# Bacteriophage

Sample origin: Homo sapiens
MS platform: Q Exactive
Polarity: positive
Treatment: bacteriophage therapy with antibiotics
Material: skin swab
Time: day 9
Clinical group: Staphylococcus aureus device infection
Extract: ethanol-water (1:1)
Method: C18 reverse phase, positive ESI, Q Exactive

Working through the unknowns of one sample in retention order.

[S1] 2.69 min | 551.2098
87.0442, 0.145 [C4H7O2+] / 89.0595, 0.080 [C4H9O2+] / 145.0845, 0.041 / 181.0490, 0.041 [C9H9O4+] / 183.0660, 0.045 [C9H11O4+] / 189.0519, 0.195 [C9H10NaO3+] / 249.1127, 0.051 [C14H17O4+] / 250.0820, 0.206 [C11H15NaO5+•] / 251.0887, 0.128 [C11H16NaO5+] / 291.9618, 0.037 / 312.3795, 0.037 / 323.1104, 0.099 [C14H20NaO7+] / 543.2038, 0.044 / 551.2097, 1.000 [precursor]
ID: Best ion formula, uncertain: C25H36NaO12+. Estimated probability 0.81.

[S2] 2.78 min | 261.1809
60.0449, 0.105 [C2H6NO+] / 72.0447, 0.497 [C3H6NO+] / 74.0604, 0.128 [C3H8NO+] / 85.0398, 1.000 [C3H5N2O+] / 95.0856, 0.134 [C7H11+] / 98.0238, 0.085 [C4H4NO2+] / 99.0554, 0.119 [C4H7N2O+] / 101.0598, 0.102 [C5H9O2+] / 115.0502, 0.122 [C4H7N2O2+] / 154.1227, 0.342 [C9H16NO+] / 155.1067, 0.120 [C9H15O2+] / 172.1334, 0.175 [C9H18NO2+ (C3H7NO2 lost)] / 197.1289, 0.091 [C10H17N2O2+ (C2H8O2 lost)] / 261.1811, 0.742 [precursor]
ID: C12H25N2O4+; most likely C12H24N2O4 as [M+H]+. No structure assigned. Estimated probability 0.77.

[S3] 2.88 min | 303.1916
74.0604, 0.182 [C3H8NO+] / 85.0398, 1.000 [C3H5N2O+] / 87.0554, 0.168 [C3H7N2O+] / 88.0759, 0.097 [C4H10NO+] / 97.1013, 0.151 [C7H13+] / 109.1011, 0.075 [C8H13+] / 125.0961, 0.179 [C8H13O+] / 151.0390, 0.110 [C8H7O3+] / 173.1174, 0.133 [C9H17O3+] / 189.1120, 0.082 [C9H17O4+] / 196.1333, 0.229 [C11H18NO2+] / 214.1435, 0.092 [C11H20NO3+ (C3H7NO2 lost)] / 257.1510, 0.082 / 303.1915, 0.507 [precursor]
ID: C14H27N2O5+; most likely C14H26N2O5 as [M+H]+. No structure assigned. Likely class: Carboxylic acids and derivatives. A better scan would help confirm this. Estimated probability 0.86.

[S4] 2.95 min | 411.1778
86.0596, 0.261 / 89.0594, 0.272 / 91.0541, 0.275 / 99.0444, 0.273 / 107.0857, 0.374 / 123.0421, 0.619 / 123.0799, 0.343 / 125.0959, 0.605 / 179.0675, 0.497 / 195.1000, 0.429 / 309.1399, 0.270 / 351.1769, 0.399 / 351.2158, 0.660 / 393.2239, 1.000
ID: Small ions: 125.0959 C8H13O+, 107.0857 C8H11+, 99.0444 C5H7O2+, 91.0541 C7H7+, 89.0594 C4H9O2+, 86.0596 C4H8NO+.

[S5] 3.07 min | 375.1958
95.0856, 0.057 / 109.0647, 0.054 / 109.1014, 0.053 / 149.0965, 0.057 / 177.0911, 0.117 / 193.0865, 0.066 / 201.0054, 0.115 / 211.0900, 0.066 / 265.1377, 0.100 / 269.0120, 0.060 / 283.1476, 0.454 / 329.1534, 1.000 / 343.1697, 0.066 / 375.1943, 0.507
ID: Neutral losses: C2H6O to 329.1534. Tentative formulas, best first: C25H27O3+, score 0.77; C17H31N2O5S+, score 0.23. Assuming C25H27O3+: fragment formulas: 343.1697 C24H23O2+, 329.1534 C23H21O2+, 283.1476 C22H19+, 193.0865 C11H13O3+, 177.0911 C11H13O2+, 149.0965 C10H13O+, 109.1014 C8H13+, 109.0647 C7H9O+, 95.0856 C7H11+.

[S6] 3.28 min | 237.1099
71.0496, 0.068 [C4H7O+] / 81.0701, 0.056 [C6H9+] / 93.0700, 0.052 [C7H9+] / 95.0855, 0.057 [C7H11+] / 99.0804, 0.113 [C6H11O+] / 109.0648, 0.060 [C7H9O+] / 123.0803, 0.083 [C8H11O+] / 127.1117, 0.090 [C8H15O+] / 139.0754, 0.360 [C8H11O2+ (C3H7NaO2 lost)] / 149.0962, 0.069 [C10H13O+ (CH5NaO3 lost)] / 151.0755, 0.255 [C9H11O2+ (C2H7NaO2 lost)] / 173.1333, 0.050 / 219.1384, 0.145 / 237.1100, 1.000 [precursor]
ID: Best ion formula, uncertain: C11H18NaO4+. This spectrum alone may not be enough to confirm it. Estimated probability 0.67.

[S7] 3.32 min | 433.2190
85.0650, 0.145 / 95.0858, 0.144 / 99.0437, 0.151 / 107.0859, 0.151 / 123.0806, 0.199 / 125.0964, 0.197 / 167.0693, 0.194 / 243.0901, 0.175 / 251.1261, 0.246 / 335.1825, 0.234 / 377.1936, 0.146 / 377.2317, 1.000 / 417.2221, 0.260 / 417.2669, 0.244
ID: Small ions: 125.0964 C8H13O+, 123.0806 C8H11O+, 107.0859 C8H11+, 99.0437 C5H7O2+, 95.0858 C7H11+, 85.0650 C5H9O+.

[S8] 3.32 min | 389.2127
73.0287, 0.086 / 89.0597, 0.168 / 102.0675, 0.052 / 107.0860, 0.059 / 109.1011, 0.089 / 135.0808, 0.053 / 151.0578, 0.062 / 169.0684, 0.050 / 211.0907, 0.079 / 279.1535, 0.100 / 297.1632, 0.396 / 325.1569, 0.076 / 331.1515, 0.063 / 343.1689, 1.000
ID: Small ions: 135.0808 C9H11O+, 109.1011 C8H13+, 107.0860 C8H11+, 89.0597 C4H9O2+, 73.0287 C3H5O2+.
